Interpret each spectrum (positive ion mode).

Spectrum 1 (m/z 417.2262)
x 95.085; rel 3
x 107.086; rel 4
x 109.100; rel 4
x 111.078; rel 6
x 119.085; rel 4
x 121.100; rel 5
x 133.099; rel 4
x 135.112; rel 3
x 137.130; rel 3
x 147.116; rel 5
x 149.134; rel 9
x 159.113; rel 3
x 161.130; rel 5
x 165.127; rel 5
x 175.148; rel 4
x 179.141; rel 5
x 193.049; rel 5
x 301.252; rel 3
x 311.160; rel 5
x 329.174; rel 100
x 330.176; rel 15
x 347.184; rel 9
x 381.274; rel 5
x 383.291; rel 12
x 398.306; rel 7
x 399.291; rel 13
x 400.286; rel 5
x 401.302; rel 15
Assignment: Best ion formula, uncertain: C24H33O6+. Retention 6.8 min.
Peak assignments: m/z 347.184 C20H27O5+ (C4H6O lost); m/z 329.174 C20H25O4+ (C4H8O2 lost); m/z 311.160 C20H23O3+; m/z 193.049 C10H9O4+; m/z 179.141 C12H19O+; m/z 165.127 C11H17O+; m/z 147.116 C11H15+; m/z 119.085 C9H11+; m/z 109.100 C8H13+; m/z 107.086 C8H11+

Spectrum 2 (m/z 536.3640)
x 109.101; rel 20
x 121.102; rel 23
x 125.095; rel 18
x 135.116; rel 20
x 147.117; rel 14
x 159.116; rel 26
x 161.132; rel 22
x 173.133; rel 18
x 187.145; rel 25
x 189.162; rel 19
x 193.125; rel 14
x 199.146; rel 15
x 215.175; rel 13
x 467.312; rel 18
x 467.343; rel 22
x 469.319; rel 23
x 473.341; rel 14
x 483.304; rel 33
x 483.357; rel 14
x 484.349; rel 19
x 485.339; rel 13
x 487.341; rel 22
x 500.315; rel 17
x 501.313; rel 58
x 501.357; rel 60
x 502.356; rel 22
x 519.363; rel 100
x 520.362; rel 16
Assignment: No confident match or formula. Retention 6.8 min.

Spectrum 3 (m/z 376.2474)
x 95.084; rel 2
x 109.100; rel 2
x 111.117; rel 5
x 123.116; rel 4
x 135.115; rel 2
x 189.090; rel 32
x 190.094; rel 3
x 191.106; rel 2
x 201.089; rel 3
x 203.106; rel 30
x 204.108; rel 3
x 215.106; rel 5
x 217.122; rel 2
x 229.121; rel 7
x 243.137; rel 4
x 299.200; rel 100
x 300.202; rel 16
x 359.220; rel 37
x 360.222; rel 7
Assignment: C22H34NO4+; most likely C22H30O4 as [M+NH4]+. No structure assigned. This scan alone may not settle the call. Retention 6.8 min.
Possible structures for C22H30O4 [M+NH4]+ (probability): 13% CC(=O)OC1CC2C(C)C3=CC(=O)OC3=CC2C2(C)CCCC(C)(C)C12; 87% other
Peak assignments: m/z 359.220 C22H31O4+ (NH3 lost); m/z 299.200 C20H27O2+ (C2H7NO2 lost); m/z 229.121 C15H17O2+; m/z 215.106 C14H15O2+; m/z 203.106 C13H15O2+; m/z 189.090 C12H13O2+; m/z 111.117 C8H15+

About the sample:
Sample origin: Euphorbia platyclada
Mass spectrometer: Maxis II q-TOF
Preparation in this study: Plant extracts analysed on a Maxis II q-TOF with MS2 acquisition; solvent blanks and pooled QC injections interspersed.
Title: Various plant parts
